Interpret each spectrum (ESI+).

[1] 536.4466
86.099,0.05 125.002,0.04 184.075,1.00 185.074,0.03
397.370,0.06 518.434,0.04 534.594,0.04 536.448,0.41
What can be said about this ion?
Tentative composition C29H63NO5P+. RT 8.8 min.

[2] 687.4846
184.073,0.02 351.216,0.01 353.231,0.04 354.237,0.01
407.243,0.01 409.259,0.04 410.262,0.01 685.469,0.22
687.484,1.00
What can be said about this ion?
Tentative composition C39H68NaO8+. RT 9.0 min.

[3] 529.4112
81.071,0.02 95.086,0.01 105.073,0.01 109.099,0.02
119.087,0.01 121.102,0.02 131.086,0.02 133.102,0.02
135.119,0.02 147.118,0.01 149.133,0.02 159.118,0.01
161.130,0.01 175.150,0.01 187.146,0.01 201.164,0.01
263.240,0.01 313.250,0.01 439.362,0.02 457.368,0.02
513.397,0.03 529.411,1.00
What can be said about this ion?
Low-mass fragments fit 159.118 C12H15+, 149.133 C11H17+, 147.118 C11H15+, 133.102 C10H13+, 131.086 C10H11+, 121.102 C9H13+, 95.086 C7H11+, 81.071 C6H9+. RT 9.1 min.

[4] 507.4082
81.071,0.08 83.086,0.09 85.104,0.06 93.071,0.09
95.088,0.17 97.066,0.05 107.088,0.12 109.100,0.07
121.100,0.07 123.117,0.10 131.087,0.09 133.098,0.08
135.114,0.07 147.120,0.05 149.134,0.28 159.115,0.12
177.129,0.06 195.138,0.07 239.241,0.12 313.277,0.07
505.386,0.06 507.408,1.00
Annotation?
Low-mass fragments fit 149.134 C11H17+, 131.087 C10H11+, 123.117 C9H15+, 97.066 C6H9O+, 83.086 C6H11+, 81.071 C6H9+. RT 9.5 min.

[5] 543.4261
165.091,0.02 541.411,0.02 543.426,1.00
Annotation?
Tentative composition C29H60NaO7+. Another ion of the same compound would help confirm this. RT 9.5 min.
Fragment ions: 543.426 C29H60NaO7+ precursor | 165.091 C10H13O2+

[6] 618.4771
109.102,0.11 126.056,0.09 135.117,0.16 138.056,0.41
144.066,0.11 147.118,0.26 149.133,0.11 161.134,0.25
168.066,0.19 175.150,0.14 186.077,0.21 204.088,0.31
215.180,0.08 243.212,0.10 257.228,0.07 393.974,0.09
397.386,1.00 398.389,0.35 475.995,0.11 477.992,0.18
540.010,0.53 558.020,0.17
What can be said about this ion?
Likely CCC(CCC(C)C1CCC2C3CC=C4CC(OC5OC(CO)C(O)C(O)C5NC(C)=O)CCC4(C)C3CCC12C)C(C)C (C37H63NO6, [M+H]+). Likely class: Steroids and steroid derivatives. RT 9.5 min.
Ranked candidates for C37H63NO6 [M+H]+: CCC(CCC(C)C1CCC2C3CC=C4CC(OC5OC(CO)C(O)C(O)C5NC(C)=O)CCC4(C)C3CCC12C)C(C)C, p=0.70 | other, p=0.30
Fragment ions: 397.386 C29H49+ | 257.228 C19H29+ | 243.212 C18H27+ | 215.180 C16H23+ | 204.088 C8H14NO5+ HexNAc oxonium | 186.077 C8H12NO4+ | 175.150 C13H19+ | 168.066 C8H10NO3+ | 161.134 C12H17+ | 149.133 C11H17+ | 147.118 C11H15+ | 144.066 C6H10NO3+ | 138.056 C7H8NO2+ | 135.117 C10H15+ | 126.056 C6H8NO2+ | 109.102 C8H13+

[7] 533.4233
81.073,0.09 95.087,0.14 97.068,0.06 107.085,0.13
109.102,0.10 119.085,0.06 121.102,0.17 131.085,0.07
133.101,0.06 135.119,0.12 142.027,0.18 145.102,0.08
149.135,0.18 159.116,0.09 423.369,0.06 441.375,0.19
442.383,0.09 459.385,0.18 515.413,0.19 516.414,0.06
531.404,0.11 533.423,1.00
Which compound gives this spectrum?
Neutral losses: H2O to 515.413. Low-mass fragments fit 145.102 C11H13+, 133.101 C10H13+, 121.102 C9H13+, 119.085 C9H11+, 109.102 C8H13+, 107.085 C8H11+. RT 9.5 min.

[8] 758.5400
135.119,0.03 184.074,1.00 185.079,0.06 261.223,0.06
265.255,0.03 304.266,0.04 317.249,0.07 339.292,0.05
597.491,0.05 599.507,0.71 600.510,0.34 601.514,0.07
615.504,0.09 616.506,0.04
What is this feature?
Tentative composition C41H77NO9P+. RT 9.6 min.
Fragment ions: 615.504 C39H67O5+ | 599.507 C39H67O4+ | 339.292 C21H39O3+ | 317.249 C21H33O2+ | 261.223 C18H29O+ | 184.074 C5H15NO4P+

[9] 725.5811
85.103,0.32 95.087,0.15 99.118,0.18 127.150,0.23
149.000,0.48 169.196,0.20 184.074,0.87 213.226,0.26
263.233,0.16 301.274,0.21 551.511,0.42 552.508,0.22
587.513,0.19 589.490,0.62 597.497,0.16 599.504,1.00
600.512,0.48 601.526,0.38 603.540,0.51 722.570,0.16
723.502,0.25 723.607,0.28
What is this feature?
Low-mass fragments fit 169.196 C12H25+, 99.118 C7H15+. RT 9.7 min.

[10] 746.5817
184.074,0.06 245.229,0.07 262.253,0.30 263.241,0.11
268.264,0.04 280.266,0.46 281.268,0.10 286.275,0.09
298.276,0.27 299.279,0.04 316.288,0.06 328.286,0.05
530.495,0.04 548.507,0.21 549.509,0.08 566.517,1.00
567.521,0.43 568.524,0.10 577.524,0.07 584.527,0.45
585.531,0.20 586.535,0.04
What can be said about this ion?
A weak lead: HexCer 35:1;O4, C41H79NO10, [M+H]+. RT 9.9 min.
Fragment ions: 584.527 C35H70NO5+ | 566.517 C35H68NO4+ | 548.507 C35H66NO3+ | 328.286 C19H38NO3+ | 316.288 C18H38NO3+ | 298.276 C18H36NO2+ | 286.275 C17H36NO2+ | 280.266 C18H34NO+ | 262.253 C18H32N+ | 245.229 C18H29+

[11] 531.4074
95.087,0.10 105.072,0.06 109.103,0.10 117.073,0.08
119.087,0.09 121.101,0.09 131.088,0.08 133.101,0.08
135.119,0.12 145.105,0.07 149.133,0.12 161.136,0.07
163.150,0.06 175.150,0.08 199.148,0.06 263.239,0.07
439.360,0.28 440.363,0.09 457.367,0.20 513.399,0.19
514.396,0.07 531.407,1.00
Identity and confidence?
Tentative composition C33H55O5+. RT 9.9 min.
Fragment ions: 531.407 C33H55O5+ precursor | 513.399 C33H53O4+ (H2O lost) | 457.367 C30H49O3+ (C3H6O2 lost) | 439.360 C30H47O2+ (C3H8O3 lost) | 263.239 C18H31O+ | 199.148 C15H19+ | 175.150 C13H19+ | 163.150 C12H19+ | 149.133 C11H17+ | 133.101 C10H13+ | 121.101 C9H13+ | 119.087 C9H11+

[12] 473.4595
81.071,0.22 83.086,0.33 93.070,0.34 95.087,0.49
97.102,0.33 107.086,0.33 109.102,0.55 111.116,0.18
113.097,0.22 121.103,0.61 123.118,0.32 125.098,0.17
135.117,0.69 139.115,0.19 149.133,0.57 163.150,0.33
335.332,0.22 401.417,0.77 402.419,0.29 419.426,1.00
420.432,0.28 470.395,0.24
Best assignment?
Likely formula C29H60O4 ([M+H]+, ion C29H61O4+). RT 10.0 min.
Fragment ions: 419.426 C29H55O+ (3 H2O lost) | 401.417 C29H53+ (H8O4 lost) | 149.133 C11H17+ | 135.117 C10H15+ | 123.118 C9H15+ | 121.103 C9H13+ | 113.097 C7H13O+ | 111.116 C8H15+ | 109.102 C8H13+ | 107.086 C8H11+ | 97.102 C7H13+ | 93.070 C7H9+ | 83.086 C6H11+ | 81.071 C6H9+

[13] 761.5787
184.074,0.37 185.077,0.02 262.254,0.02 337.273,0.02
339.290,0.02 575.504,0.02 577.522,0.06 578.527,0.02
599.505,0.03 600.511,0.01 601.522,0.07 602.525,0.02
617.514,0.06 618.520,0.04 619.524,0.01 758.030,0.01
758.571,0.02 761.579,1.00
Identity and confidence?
Tentative composition C41H82N2O8P+. Another ion of the same compound would help confirm this. RT 10.0 min.
Fragment ions: 339.290 C21H39O3+ | 262.254 C18H32N+ | 184.074 C5H15NO4P+

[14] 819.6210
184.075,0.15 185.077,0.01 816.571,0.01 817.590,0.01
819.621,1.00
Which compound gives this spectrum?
Tentative composition C44H88N2O9P+. Another ion of the same compound would help confirm this. RT 10.2 min.
Fragment ions: 819.621 C44H88N2O9P+ precursor | 184.075 C5H15NO4P+

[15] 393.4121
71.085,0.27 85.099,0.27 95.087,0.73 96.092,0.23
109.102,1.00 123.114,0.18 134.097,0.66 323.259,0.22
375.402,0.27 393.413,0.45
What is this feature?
Neutral losses: H2O to 375.402. Low-mass fragments fit 134.097 C9H12N+, 109.102 C8H13+, 95.087 C7H11+, 71.085 C5H11+. RT 10.5 min.

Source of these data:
Source given for the study: food metagenome
Instrument: maXis
Setting: solid material, frozen
Method: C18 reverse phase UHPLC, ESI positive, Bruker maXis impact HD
Food category: food_source_plant
Material: Pine_nuts_Pignolias
Extract: ethanol-water (19:1)
Title: GFOP - Food - Beverage - Data set 1
